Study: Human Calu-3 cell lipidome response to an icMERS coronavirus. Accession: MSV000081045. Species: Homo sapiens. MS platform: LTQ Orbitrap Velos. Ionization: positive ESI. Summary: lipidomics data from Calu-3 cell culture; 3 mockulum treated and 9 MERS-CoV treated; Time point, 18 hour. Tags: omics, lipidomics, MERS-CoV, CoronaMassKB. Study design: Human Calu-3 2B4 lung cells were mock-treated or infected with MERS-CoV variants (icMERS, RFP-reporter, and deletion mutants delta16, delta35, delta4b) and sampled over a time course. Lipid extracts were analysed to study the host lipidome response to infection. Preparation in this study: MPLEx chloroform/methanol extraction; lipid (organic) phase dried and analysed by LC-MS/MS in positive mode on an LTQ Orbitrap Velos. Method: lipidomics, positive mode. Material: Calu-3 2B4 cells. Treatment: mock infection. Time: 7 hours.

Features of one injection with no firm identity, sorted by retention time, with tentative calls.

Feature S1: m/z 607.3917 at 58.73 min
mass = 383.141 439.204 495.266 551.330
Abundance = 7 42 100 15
assignment = [C22H24O4P+] [C26H32O4P+] [C30H40O4P+] [C34H48O4P+ loss of C4H8]
Identity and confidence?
Ion C38H56O4P+, likely [M+H]+ of C38H55O4P; structure open. Confidence 0.88.
Possible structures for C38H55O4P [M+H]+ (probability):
  16% CC(C)(C)c1ccc(OP(=O)(Oc2ccc(C(C)(C)C)cc2C(C)(C)C)Oc2ccc(C(C)(C)C)cc2C(C)(C)C)cc1 (in silico)
  4% (2-tert-butylphenyl) bis(2,4-ditert-butylphenyl) phosphate, CC(C)(C)c1ccc(OP(=O)(Oc2ccccc2C(C)(C)C)Oc2ccc(C(C)(C)C)cc2C(C)(C)C)c(C(C)(C)C)c1
  80% something else

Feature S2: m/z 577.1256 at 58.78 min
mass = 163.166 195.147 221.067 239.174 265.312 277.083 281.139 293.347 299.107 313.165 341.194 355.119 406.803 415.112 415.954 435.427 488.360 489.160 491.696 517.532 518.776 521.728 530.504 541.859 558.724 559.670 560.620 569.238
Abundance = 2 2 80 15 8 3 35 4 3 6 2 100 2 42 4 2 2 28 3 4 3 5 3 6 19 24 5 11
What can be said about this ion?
Reads as siloxane background ion. This scan alone may not settle the call. Confidence 0.93.

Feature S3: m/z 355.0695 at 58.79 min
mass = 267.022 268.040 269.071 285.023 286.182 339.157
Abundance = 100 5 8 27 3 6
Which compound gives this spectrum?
Reads as inorganic or metal-containing ion. This scan alone may not settle the call. Confidence 0.78.

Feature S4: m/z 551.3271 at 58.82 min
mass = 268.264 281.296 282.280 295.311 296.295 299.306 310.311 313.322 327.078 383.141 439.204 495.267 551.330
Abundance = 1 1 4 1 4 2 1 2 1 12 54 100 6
assignment = - - - - - - - - - [C22H24O4P+] [C26H32O4P+] [C30H40O4P+ loss of C4H8] [precursor]
What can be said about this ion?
[M+H]+ of C34H47O4P; best candidate, uncertain: bis(2,4-ditert-butylphenyl) phenyl phosphate, CC(C)(C)c1ccc(OP(=O)(Oc2ccccc2)Oc2ccc(C(C)(C)C)cc2C(C)(C)C)c(C(C)(C)C)c1. Class: Organic phosphoric acids and derivatives. Confidence 0.54.
Possible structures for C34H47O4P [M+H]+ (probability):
  54% bis(2,4-ditert-butylphenyl) phenyl phosphate, CC(C)(C)c1ccc(OP(=O)(Oc2ccccc2)Oc2ccc(C(C)(C)C)cc2C(C)(C)C)c(C(C)(C)C)c1
  46% something else

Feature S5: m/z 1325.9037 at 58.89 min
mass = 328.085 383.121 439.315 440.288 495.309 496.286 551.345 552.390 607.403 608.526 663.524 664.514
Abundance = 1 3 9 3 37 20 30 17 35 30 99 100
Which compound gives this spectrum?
Tentative composition C84H127O8P2+. Another ion of the same compound would help confirm this. Much of the strong signal is not assigned to this ion.

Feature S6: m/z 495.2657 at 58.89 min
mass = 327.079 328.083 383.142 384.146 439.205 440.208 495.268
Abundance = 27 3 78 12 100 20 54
assignment = [C18H16O4P+] - [C22H24O4P+] - [C26H32O4P+ loss of C4H8] - [precursor]
What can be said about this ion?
[M+H]+ of C30H39O4P; best candidate, uncertain: tris(4-tert-butylphenyl) phosphate, CC(C)(C)c1ccc(OP(=O)(Oc2ccc(C(C)(C)C)cc2)Oc2ccc(C(C)(C)C)cc2)cc1. Class: Organic phosphoric acids and derivatives. Confidence 0.54.
Possible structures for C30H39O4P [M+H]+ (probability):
  54% tris(4-tert-butylphenyl) phosphate, CC(C)(C)c1ccc(OP(=O)(Oc2ccc(C(C)(C)C)cc2)Oc2ccc(C(C)(C)C)cc2)cc1
  9% Tris(tert-butylphenyl) phosphate, CC(C)(C)c1ccccc1OP(=O)(Oc1ccccc1C(C)(C)C)Oc1ccccc1C(C)(C)C
  6% tris[4-(2-methylpropyl)phenyl] phosphate, CC(C)Cc1ccc(OP(=O)(Oc2ccc(CC(C)C)cc2)Oc2ccc(CC(C)C)cc2)cc1
  31% something else

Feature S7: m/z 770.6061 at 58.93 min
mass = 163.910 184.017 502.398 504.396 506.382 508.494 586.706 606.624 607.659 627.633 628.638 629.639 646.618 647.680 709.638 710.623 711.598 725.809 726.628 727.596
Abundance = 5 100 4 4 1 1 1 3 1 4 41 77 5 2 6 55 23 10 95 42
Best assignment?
Tentative composition C44H85NO7P+.

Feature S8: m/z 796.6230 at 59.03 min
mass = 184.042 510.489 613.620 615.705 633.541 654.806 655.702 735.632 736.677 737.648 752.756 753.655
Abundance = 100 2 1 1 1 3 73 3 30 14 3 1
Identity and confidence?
Tentative composition C46H87NO7P+. This scan alone may not settle the call.
